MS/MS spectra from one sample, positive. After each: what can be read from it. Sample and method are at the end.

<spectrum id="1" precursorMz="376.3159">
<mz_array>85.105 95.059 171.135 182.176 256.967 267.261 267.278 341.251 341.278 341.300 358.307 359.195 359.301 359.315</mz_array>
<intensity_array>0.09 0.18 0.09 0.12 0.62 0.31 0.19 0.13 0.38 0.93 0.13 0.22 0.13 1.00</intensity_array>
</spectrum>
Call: Mass differences fit H2O to 358.307. The ion is C22H43NNaO2+. Another ion of the same compound would help confirm this. Elutes at 2.6 min.

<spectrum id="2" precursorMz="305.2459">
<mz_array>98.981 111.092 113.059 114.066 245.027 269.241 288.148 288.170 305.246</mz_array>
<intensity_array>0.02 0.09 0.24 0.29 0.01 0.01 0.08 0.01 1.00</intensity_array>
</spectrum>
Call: Tentative composition C18H34NaO2+. Another ion of the same compound would help confirm this. Elutes at 2.5 min.

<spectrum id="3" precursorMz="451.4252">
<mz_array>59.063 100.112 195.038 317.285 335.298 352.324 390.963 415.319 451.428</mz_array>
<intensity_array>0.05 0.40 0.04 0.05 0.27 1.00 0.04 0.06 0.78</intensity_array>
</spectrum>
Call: Candidate ion formulas, none certain: C28H55N2O2+ (49% of fragment height). Top candidate: [M+H]+ of C28H54N2O2. Assuming C28H55N2O2+: assigned ions: 352.324 C22H42NO2+, 100.112 C6H14N+. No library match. Elutes at 2.1 min.

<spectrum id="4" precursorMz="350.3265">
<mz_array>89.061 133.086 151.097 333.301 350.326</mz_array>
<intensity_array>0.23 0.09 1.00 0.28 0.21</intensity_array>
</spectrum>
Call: Mass differences fit NH3 to 333.301. Fragments: 333.301 C19H41O4+, 151.097 C6H15O4+. [M+NH4]+ of C19H40O4; a weak lead is 2-[2-(2-tridecoxyethoxy)ethoxy]ethanol, CCCCCCCCCCCCCOCCOCCOCCO or something close to it. Elutes at 2.3 min.
Structure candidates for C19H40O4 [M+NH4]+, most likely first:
0.51 2-[2-(2-tridecoxyethoxy)ethoxy]ethanol, CCCCCCCCCCCCCOCCOCCOCCO
0.49 something else

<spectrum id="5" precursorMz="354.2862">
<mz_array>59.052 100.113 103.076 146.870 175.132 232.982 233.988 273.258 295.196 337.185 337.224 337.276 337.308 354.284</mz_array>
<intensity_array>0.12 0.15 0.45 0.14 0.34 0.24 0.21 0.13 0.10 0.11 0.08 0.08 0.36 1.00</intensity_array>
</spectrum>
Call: Fragments with one fitting formula: 100.113 C6H14N+. No formula scored well. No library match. Elutes at 2.4 min.

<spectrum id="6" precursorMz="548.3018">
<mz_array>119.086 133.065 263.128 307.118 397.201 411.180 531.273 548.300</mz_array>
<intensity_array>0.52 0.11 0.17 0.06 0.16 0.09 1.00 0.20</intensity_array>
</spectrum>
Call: Peaks explained: 531.273 C33H39O6+, 411.180 C24H27O6+, 397.201 C24H29O5+, 263.128 C15H19O4+, 133.065 C9H9O+, 119.086 C9H11+. C33H42NO6+; most likely C33H38O6 as [M+NH4]+. No structure assigned. Elutes at 2.3 min.

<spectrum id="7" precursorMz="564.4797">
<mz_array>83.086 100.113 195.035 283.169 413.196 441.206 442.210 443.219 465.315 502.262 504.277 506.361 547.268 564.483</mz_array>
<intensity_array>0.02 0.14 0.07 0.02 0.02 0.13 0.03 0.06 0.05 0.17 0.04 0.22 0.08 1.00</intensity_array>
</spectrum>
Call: Fragments with one fitting formula: 100.113 C6H14N+, 83.086 C6H11+. No formula scored well. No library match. Elutes at 2.2 min.

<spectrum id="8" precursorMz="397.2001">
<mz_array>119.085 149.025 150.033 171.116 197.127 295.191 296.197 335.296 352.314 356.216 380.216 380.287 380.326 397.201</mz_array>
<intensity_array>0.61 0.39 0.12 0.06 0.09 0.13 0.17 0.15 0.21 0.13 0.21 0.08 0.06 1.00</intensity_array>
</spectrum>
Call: Main product ions: 171.116 C13H15+, 119.085 C9H11+. Tentative composition C24H29O5+. Elutes at 2.2 min.

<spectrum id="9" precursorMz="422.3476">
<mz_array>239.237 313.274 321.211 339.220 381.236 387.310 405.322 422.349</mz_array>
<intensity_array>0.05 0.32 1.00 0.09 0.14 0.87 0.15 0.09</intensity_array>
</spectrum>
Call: Mass differences fit NH3 to 405.322. Fragment formulas: 405.322 C22H45O6+, 387.310 C22H43O5+, 313.274 C19H37O3+. The ion is C22H48NO6+. Class: Glycerolipids. Elutes at 2.5 min.

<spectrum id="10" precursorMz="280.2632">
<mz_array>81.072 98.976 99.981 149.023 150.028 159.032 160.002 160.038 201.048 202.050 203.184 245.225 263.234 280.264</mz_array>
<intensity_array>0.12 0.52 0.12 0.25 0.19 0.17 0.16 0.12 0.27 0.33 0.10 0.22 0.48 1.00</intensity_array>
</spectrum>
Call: Tentative composition C18H34NO+. Elutes at 2.2 min.

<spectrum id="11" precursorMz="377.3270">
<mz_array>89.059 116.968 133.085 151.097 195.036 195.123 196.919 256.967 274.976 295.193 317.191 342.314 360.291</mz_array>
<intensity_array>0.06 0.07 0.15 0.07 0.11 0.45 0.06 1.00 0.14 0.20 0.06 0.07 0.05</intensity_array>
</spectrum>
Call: Main product ions: 195.123 C8H19O5+, 151.097 C6H15O4+. Tentative composition C21H45O5+. Elutes at 2.3 min.

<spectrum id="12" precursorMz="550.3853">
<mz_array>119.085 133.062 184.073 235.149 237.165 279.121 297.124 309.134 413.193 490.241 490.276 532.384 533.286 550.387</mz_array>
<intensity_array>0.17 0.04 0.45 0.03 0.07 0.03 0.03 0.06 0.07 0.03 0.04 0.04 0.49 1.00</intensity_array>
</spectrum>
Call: Main product ions: 297.124 C15H22O4P+, 237.165 C18H21+, 235.149 C18H19+, 184.073 C5H15NO4P+, 119.085 C9H11+. The ion is C28H57NO7P+. Class: Glycerophospholipids. Elutes at 2.5 min.

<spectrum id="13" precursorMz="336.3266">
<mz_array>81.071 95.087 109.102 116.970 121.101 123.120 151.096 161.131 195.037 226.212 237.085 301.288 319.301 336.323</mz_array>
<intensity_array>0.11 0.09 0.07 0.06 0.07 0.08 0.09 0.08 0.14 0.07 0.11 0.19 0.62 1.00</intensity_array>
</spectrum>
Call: Mass differences fit NH3 to 319.301. Candidate ion formulas, none certain: C22H42NO+ (38% of fragment height). Top candidate: [M+H]+ of C22H41NO. Assuming C22H42NO+: fragment formulas: 319.301 C22H39O+, 301.288 C22H37+, 81.071 C6H9+. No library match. Elutes at 2.1 min.

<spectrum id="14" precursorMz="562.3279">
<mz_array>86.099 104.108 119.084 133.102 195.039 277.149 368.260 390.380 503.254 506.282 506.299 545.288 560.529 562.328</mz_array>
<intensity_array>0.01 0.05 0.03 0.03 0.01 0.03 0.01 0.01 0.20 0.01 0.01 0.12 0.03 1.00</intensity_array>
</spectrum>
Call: Fragments with one fitting formula: 133.102 C10H13+, 104.108 C5H14NO+. Possible markers: 104.108 (choline). No formula scored well. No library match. Elutes at 2.6 min.

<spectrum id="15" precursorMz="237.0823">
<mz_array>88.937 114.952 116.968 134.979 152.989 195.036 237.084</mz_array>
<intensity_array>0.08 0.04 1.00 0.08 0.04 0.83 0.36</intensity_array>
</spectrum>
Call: Likely calcium adduct ion: CaC8H21O3S+. Elutes at 2.5 min.

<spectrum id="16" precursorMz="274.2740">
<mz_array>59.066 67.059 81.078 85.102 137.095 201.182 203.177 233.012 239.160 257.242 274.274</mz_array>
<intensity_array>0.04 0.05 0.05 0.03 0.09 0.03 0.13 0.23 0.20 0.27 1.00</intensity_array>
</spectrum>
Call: Tentative composition C16H36NO2+. Elutes at 2.3 min.

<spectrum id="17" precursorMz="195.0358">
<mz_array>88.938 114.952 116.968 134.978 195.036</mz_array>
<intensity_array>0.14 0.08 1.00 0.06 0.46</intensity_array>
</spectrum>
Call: Reads as inorganic or metal-containing ion. Elutes at 2.5 min.

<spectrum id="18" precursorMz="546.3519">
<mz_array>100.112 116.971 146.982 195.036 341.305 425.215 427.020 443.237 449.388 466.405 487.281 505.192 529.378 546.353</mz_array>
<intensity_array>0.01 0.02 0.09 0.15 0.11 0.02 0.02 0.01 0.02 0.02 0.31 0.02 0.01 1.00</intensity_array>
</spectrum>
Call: Mass differences fit C3H9N to 487.281. Assigned ions: 487.281 C23H45NaO7P+, 341.305 C21H41O3+. A weak lead: LPC 18:0, C26H54NO7P, [M+Na]+. Elutes at 2.4 min.

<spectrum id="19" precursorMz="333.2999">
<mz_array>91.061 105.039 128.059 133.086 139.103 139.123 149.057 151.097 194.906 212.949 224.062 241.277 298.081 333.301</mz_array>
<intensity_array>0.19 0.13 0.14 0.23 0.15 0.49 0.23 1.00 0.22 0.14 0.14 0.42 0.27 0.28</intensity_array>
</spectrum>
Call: Tentative composition C19H41O4+. This scan alone may not settle the call. Elutes at 2.4 min.

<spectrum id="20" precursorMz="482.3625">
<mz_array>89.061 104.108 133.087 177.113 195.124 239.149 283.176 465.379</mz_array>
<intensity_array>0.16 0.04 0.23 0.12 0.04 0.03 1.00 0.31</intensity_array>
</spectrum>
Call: Tentative composition C24H53NO6P+. Elutes at 2.1 min.

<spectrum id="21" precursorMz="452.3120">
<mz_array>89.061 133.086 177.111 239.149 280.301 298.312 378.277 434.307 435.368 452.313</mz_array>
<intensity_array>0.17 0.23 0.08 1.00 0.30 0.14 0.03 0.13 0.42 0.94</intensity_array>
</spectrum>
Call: The ion is C22H47NO6P+. This scan alone may not settle the call. Elutes at 2.5 min.

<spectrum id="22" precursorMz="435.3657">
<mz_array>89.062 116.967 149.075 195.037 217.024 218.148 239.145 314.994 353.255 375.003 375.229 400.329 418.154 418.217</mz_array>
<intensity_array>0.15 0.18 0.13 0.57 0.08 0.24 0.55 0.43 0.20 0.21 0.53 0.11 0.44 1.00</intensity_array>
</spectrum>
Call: Tentative composition C24H51O6+. This scan alone may not settle the call. Elutes at 2.6 min.

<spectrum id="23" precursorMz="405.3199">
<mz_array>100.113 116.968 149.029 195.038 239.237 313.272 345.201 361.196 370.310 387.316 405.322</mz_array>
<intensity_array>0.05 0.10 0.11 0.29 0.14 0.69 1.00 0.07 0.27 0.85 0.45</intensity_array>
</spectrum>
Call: The ion is C22H45O6+. Another ion of the same compound would help confirm this. Elutes at 2.5 min.

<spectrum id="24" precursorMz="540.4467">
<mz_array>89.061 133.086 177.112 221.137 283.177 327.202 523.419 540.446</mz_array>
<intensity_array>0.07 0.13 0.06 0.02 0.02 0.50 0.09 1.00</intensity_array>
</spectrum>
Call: Fragment formulas: 523.419 C28H59O8+, 327.202 C14H31O8+, 283.177 C12H27O7+. C28H62NO8+; most likely C28H58O8 as [M+NH4]+. No structure assigned. Elutes at 2.5 min.
Structure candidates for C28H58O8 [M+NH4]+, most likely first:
0.26 CCCCCCCCCCCCCCOCCOCCOCCOCCOCCOCCOCCO
0.06 CCCCCCCCCCCCC(C)OCCOCCOCCOCCOCCOCCOCCO (in silico)
0.68 something else

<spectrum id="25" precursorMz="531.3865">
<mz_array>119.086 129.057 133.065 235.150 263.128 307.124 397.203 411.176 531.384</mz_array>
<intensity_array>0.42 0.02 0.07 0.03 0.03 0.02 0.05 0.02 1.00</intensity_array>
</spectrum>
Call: C27H56NaO8+; most likely C27H56O8 as [M+Na]+. No structure assigned. Class: Organooxygen compounds. Another ion of the same compound would help confirm this. Elutes at 2.1 min.

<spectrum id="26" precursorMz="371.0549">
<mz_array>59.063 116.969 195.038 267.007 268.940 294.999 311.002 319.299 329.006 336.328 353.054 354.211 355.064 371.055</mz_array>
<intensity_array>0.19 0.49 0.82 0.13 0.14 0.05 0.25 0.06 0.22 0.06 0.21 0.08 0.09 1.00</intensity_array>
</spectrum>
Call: Reads as metal adduct ion. This scan alone may not settle the call. Elutes at 2.1 min.

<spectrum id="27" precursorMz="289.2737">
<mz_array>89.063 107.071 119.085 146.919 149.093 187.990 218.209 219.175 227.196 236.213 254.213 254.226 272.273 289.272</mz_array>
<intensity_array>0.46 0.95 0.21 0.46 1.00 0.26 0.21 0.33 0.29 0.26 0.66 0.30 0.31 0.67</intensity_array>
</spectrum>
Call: Tentative composition C17H37O3+. This scan alone may not settle the call. Elutes at 2.4 min.

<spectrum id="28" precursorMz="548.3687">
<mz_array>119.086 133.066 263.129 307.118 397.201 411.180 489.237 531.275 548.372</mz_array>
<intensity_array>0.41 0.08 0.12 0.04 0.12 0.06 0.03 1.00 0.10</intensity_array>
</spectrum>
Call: Assigned ions: 263.129 C15H19O4+, 133.066 C9H9O+, 119.086 C9H11+. The ion is C28H55NO7P+. Much of the strong signal is not assigned to this ion. Elutes at 2.1 min.

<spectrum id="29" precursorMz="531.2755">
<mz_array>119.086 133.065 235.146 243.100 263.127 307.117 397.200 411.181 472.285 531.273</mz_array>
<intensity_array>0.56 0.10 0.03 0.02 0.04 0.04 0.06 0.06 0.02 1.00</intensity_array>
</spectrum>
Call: Tentative composition C33H39O6+. Another ion of the same compound would help confirm this. Elutes at 2.3 min.

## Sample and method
Sample origin: Mus musculus
Treatment: high-fat diet (54% kcal lard)
Material: sciatic nerve
Method: QTOF positive mode
Time: 36 weeks of age
Strain: BTBR
Genotype: ob/+ heterozygote
Title: Metabolomics Workbench ST000780 - GNPS - High fat diet and sciatic nerves functions
Accession: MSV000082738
